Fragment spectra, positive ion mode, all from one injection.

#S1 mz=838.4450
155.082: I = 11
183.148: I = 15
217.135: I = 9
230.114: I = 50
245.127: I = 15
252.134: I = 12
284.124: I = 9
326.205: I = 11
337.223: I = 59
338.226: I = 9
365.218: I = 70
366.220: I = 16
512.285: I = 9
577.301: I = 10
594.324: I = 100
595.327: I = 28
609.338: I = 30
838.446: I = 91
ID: Tentatively CCC(C)C(NC(=O)C1CCCN1C(=O)CNC(=O)C1CCCN1C(=O)C(Cc1ccccc1)NC(=O)C1CCCN1)C(=O)N1CCCC1C(=O)NC(CC(N)=O)C(=O)O or a related isomer (C41H59N9O10, [M+H]+). Likely class: Peptidomimetics. Confidence 0.51. tR 3.6 min.
Candidates for C41H59N9O10 [M+H]+, with the chance of each: CCC(C)C(NC(=O)C1CCCN1C(=O)CNC(=O)C1CCCN1C(=O)C(Cc1ccccc1)NC(=O)C1CCCN1)C(=O)N1CCCC1C(=O)NC(CC(N)=O)C(=O)O: 0.51; CC(C)CC(NC(=O)C1CCCN1C(=O)CNC(=O)C1CCCN1C(=O)C(Cc1ccccc1)NC(=O)C1CCCN1)C(=O)N1CCCC1C(=O)NC(CC(N)=O)C(=O)O (in silico): 0.05; none of these: 0.44
Peak assignments: 838.446 = C41H60N9O10+ precursor; 217.135 = C13H17N2O+; 183.148 = C10H19N2O+; 155.082 = C7H11N2O2+

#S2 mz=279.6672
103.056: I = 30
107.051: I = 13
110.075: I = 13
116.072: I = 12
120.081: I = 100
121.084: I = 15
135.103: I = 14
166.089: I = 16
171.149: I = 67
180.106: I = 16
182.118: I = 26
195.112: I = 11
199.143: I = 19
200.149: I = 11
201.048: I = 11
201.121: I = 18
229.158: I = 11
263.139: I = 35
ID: No formula scored well. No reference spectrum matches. tR 3.6 min.

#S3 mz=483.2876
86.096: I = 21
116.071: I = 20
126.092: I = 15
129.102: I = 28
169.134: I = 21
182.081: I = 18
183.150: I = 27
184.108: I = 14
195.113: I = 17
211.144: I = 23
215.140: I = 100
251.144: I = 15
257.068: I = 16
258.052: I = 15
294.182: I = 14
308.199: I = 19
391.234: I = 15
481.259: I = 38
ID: Small ions: 116.071 C5H10NO2+, 86.096 C5H12N+. Possible markers: 86.096 (leucine or isoleucine immonium). No formula scored well. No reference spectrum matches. tR 3.6 min.

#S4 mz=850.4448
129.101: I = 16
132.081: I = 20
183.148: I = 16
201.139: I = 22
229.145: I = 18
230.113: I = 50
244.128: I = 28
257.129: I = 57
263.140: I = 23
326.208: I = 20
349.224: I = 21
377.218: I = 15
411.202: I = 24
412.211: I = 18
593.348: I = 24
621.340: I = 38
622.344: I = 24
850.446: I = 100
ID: No formula scored well. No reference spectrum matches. tR 3.7 min.

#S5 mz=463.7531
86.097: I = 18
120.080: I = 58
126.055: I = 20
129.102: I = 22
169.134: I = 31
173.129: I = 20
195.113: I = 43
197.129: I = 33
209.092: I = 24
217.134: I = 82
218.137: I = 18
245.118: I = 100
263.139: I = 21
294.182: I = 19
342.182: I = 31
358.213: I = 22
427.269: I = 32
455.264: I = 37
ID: Small ions: 86.097 C5H12N+. Possible markers: 86.097 (leucine or isoleucine immonium). No formula scored well. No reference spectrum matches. tR 3.7 min.

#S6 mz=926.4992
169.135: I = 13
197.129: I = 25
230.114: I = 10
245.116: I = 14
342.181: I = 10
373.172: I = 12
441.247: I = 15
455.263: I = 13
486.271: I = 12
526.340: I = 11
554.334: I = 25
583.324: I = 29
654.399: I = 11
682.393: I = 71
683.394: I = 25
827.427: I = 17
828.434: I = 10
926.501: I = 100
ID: Likely formula C45H67N9O12 ([M+H]+, ion C45H68N9O12+). Confidence 0.77. tR 3.7 min.
Peak assignments: 926.501 = C45H68N9O12+ precursor; 197.129 = C10H17N2O2+; 169.135 = C9H17N2O+

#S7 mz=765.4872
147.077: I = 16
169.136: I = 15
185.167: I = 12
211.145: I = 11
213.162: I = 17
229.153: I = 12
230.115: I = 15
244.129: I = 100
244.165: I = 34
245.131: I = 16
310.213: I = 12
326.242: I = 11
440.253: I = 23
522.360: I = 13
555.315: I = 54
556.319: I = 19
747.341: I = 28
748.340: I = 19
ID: Likely formula C37H64N8O9 ([M+H]+, ion C37H65N8O9+). This scan alone may not settle the call. Confidence 0.71. tR 3.7 min.
Peak assignments: 555.315 = C25H43N6O8+; 310.213 = C16H28N3O3+; 244.165 = C11H22N3O3+; 211.145 = C11H19N2O2+; 185.167 = C10H21N2O+; 169.136 = C9H17N2O+; 147.077 = C5H11N2O3+

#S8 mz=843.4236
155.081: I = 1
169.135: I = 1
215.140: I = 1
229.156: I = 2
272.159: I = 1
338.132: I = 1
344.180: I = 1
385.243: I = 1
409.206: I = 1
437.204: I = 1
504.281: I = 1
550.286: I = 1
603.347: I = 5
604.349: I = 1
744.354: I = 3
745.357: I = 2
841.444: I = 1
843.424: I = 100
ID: Likely formula C38H60N8O12 ([M+Na]+, ion C38H60N8NaO12+). Another ion of the same compound would help confirm this. Confidence 0.71. tR 3.8 min.
Peak assignments: 843.424 = C38H60N8NaO12+ precursor; 169.135 = C9H17N2O+; 155.081 = C7H11N2O2+

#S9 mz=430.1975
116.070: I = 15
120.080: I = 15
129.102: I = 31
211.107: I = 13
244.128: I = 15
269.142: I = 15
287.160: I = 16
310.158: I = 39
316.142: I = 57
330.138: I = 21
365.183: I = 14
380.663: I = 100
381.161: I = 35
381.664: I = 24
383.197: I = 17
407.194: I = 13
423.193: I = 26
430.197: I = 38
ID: Small ions: 116.070 C5H10NO2+. No formula scored well. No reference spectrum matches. tR 3.8 min.

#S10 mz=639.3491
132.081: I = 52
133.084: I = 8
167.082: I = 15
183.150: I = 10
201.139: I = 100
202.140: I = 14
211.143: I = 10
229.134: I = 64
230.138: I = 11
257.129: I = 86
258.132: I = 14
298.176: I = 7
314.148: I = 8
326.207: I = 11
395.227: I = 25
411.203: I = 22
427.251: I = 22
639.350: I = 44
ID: Likely formula C33H46N6O7 ([M+H]+, ion C33H47N6O7+). Confidence 0.79. tR 3.9 min.
Peak assignments: 639.350 = C33H47N6O7+ precursor; 298.176 = C14H24N3O4+; 257.129 = C15H17N2O2+; 229.134 = C14H17N2O+; 211.143 = C11H19N2O2+; 201.139 = C13H17N2+; 183.150 = C10H19N2O+; 167.082 = C8H11N2O2+; 132.081 = C9H10N+

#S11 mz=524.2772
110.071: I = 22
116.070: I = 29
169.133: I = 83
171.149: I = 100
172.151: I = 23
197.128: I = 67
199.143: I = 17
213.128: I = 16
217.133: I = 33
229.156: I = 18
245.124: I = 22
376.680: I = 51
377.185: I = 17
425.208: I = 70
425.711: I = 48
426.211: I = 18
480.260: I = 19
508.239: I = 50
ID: Small ions: 116.070 C5H10NO2+. No formula scored well. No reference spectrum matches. tR 3.9 min.

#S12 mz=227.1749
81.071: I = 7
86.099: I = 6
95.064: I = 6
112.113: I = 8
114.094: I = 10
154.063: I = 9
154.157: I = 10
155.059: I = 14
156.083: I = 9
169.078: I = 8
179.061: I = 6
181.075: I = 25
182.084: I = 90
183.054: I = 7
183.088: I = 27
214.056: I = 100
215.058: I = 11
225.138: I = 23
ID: Best ion formula, uncertain: C12H23N2O2+. Some main peaks are unassigned, so the spectrum may be mixed. tR 3.9 min.

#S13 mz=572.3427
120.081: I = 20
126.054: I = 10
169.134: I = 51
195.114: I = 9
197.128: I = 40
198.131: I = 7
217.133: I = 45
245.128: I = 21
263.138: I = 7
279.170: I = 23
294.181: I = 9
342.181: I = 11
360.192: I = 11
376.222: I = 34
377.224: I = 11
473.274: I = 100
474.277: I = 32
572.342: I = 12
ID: Tentatively CC(C)CC(NC(=O)C(Cc1ccccc1)NC(=O)C1CCCN1C(=O)C1CCCN1C(=O)C(N)C(C)C)C(=O)O or a related isomer (C30H45N5O6, [M+H]+). Likely class: Polypeptides. Confidence 0.55. tR 3.9 min.
Candidates for C30H45N5O6 [M+H]+, with the chance of each: CC(C)CC(NC(=O)C(Cc1ccccc1)NC(=O)C1CCCN1C(=O)C1CCCN1C(=O)C(N)C(C)C)C(=O)O: 0.55; CCC(C)C(NC(=O)C(Cc1ccccc1)NC(=O)C1CCCN1C(=O)C1CCCN1C(=O)C(N)C(C)C)C(=O)O (in silico): 0.05; none of these: 0.40
Peak assignments: 572.342 = C30H46N5O6+ precursor; 473.274 = C25H37N4O5+ loss of C5H9NO; 294.181 = C15H24N3O3+; 279.170 = C15H23N2O3+; 245.128 = C14H17N2O2+; 217.133 = C13H17N2O+; 197.128 = C10H17N2O2+; 195.114 = C10H15N2O2+; 169.134 = C9H17N2O+; 126.054 = C6H8NO2+; 120.081 = C8H10N+

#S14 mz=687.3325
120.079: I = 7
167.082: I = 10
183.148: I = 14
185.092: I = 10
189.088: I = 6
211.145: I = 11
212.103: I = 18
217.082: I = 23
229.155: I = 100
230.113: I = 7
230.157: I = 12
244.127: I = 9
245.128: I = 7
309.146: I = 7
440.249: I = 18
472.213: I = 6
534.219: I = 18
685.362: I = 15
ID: No formula scored well. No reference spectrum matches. tR 3.9 min.

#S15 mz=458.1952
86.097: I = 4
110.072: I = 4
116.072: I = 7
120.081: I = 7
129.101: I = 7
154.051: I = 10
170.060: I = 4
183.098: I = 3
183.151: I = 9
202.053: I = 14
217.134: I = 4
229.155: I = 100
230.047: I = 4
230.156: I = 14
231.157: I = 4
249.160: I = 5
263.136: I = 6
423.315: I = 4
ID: Best ion formula, uncertain: C20H32N3O7S+. Confidence 0.60. tR 4.0 min.
Peak assignments: 249.160 = C14H21N2O2+; 229.155 = C11H21N2O3+; 217.134 = C13H17N2O+; 202.053 = C8H12NO3S+; 183.151 = C10H19N2O+; 154.051 = C7H8NO3+; 129.101 = C6H13N2O+; 120.081 = C8H10N+; 116.072 = C5H10NO2+; 86.097 = C5H12N+

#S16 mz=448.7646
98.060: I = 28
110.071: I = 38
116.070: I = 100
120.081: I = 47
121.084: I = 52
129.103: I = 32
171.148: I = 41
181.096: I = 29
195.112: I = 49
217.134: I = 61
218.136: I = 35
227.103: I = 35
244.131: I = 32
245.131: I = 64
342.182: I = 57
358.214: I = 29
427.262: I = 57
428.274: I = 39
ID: Small ions: 116.070 C5H10NO2+. No formula scored well. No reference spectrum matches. tR 4.0 min.

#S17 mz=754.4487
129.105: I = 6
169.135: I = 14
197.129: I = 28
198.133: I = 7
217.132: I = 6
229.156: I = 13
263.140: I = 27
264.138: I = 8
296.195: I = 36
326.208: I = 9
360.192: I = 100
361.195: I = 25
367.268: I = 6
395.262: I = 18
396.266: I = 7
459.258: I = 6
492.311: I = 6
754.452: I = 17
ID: Likely formula C39H59N7O8 ([M+H]+, ion C39H60N7O8+). Likely class: Polypeptides. Confidence 0.86. tR 4.0 min.
Candidates for C39H59N7O8 [M+H]+, with the chance of each: CC(C)C(N)C(=O)N1CCCC1C(=O)NC(C(=O)NC(C(=O)N1CCCC1C(=O)N1CCCC1C(=O)NC(Cc1ccccc1)C(=O)O)C(C)C)C(C)C (in silico): 0.12; none of these: 0.88
Peak assignments: 754.452 = C39H60N7O8+ precursor; 264.138 = C18H18NO+; 263.140 = C14H19N2O3+; 229.156 = C11H21N2O3+; 217.132 = C13H17N2O+; 197.129 = C10H17N2O2+; 169.135 = C9H17N2O+

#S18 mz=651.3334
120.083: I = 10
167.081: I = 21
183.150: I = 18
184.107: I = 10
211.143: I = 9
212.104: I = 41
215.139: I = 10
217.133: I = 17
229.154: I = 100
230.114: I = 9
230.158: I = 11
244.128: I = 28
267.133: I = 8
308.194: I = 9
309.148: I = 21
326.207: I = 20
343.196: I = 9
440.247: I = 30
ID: Best ion formula, uncertain: C30H47N6O10+. This scan alone may not settle the call. Confidence 0.72. tR 4.1 min.
Peak assignments: 230.114 = C9H16N3O4+; 229.154 = C11H21N2O3+; 217.133 = C13H17N2O+; 215.139 = C10H19N2O3+; 212.104 = C9H14N3O3+; 183.150 = C10H19N2O+; 167.081 = C8H11N2O2+; 120.083 = C8H10N+

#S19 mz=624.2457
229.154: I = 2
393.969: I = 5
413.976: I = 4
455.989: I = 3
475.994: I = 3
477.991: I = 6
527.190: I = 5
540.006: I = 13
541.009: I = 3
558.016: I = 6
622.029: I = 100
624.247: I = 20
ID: Composition C29H39N5NaO7S+; not identified further. This scan alone may not settle the call. Some main peaks are unassigned, so the spectrum may be mixed. tR 4.1 min.

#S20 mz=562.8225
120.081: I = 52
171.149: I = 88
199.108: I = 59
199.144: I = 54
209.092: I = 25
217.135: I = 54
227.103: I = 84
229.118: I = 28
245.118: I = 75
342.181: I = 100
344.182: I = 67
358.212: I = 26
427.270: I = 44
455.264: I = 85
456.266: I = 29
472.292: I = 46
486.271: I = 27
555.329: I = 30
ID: No formula scored well. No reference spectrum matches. tR 4.1 min.

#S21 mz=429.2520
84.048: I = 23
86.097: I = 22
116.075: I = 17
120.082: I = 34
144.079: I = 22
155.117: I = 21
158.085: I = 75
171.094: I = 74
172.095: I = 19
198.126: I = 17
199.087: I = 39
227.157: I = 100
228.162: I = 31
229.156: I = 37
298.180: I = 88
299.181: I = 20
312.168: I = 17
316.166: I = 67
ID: Likely formula C23H32N4O4 ([M+H]+, ion C23H33N4O4+). This scan alone may not settle the call. Confidence 0.77. tR 4.2 min.
Peak assignments: 316.166 = C17H22N3O3+ loss of C6H11NO; 312.168 = C18H22N3O2+ loss of C5H11NO2; 229.156 = C11H21N2O3+; 199.087 = C12H11N2O+; 198.126 = C14H16N+; 155.117 = C8H15N2O+; 144.079 = C10H10N+; 120.082 = C8H10N+; 86.097 = C5H12N+

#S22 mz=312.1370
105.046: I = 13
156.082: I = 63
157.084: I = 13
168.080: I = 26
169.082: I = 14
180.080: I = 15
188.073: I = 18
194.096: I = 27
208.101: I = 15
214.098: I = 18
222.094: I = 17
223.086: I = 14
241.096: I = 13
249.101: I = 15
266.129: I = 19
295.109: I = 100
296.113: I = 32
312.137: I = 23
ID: Best ion formula, uncertain: C17H18N3O3+. This scan alone may not settle the call. Confidence 0.66. tR 4.2 min.
Peak assignments: 312.137 = C17H18N3O3+ precursor; 295.109 = C17H15N2O3+ loss of NH3; 266.129 = C16H16N3O+ loss of CH2O2; 249.101 = C16H13N2O+ loss of CH5NO2; 241.096 = C14H13N2O2+ loss of C3H5NO; 223.086 = C14H11N2O+ loss of C3H7NO2; 222.094 = C15H12NO+ loss of C2H6N2O2; 214.098 = C12H12N3O+ loss of C5H6O2; 194.096 = C14H12N+ loss of C3H6N2O3; 180.080 = C13H10N+ loss of C4H8N2O3; 168.080 = C12H10N+ loss of C5H8N2O3; 156.082 = C11H10N+ loss of C6H8N2O3; 105.046 = C6H5N2+

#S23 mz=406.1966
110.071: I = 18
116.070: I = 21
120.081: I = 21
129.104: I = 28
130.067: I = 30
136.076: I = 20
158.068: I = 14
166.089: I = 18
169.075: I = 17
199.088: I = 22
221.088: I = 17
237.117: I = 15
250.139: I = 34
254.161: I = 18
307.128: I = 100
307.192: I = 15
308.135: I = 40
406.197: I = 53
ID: Best ion formula, uncertain: C20H28N3O6+. Another ion of the same compound would help confirm this. Confidence 0.68. tR 4.2 min.
Peak assignments: 406.197 = C20H28N3O6+ precursor; 307.192 = C18H27O4+ loss of C2HN3O2; 307.128 = C15H19N2O5+ loss of C5H9NO; 250.139 = C9H20N3O5+ loss of C11H8O; 199.088 = C12H11N2O+; 169.075 = C11H9N2+; 136.076 = C8H10NO+; 129.104 = C6H13N2O+; 120.081 = C8H10N+; 116.070 = C5H10NO2+; 110.071 = C5H8N3+

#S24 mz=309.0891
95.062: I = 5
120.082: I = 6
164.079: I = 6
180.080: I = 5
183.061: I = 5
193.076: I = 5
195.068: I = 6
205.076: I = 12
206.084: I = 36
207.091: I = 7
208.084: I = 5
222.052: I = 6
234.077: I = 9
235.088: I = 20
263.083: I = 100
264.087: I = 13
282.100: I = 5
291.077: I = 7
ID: [M+H]+ of C17H12N2O4, probably Flazin, O=C(O)c1cc2c([nH]c3ccccc32)c(-c2ccc(CO)o2)n1. Likely class: Harmala alkaloids. Confidence 0.77. tR 4.3 min.
Candidates for C17H12N2O4 [M+H]+, with the chance of each: Flazin, O=C(O)c1cc2c([nH]c3ccccc32)c(-c2ccc(CO)o2)n1: 0.77; none of these: 0.23
Peak assignments: 291.077 = C17H11N2O3+ loss of H2O; 263.083 = C16H11N2O2+ loss of CH2O2; 235.088 = C15H11N2O+ loss of C2H2O3; 205.076 = C14H9N2+ loss of C3H4O4; 193.076 = C13H9N2+ loss of C4H4O4; 180.080 = C13H10N+ loss of C4H3NO4; 95.062 = C5H7N2+

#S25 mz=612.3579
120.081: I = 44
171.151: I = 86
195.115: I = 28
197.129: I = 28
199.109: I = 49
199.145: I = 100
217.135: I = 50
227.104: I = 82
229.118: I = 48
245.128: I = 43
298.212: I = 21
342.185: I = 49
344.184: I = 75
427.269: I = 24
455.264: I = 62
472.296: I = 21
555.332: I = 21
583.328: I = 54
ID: No formula scored well. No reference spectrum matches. tR 4.3 min.

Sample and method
Source given for the study: environmental samples
MS platform: maXis
Preparation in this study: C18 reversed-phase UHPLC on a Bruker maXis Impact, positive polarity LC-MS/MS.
Setting: cave
Material: bacterial isolate
Title: Cave Bacteria Metabolic Profiling
Accession: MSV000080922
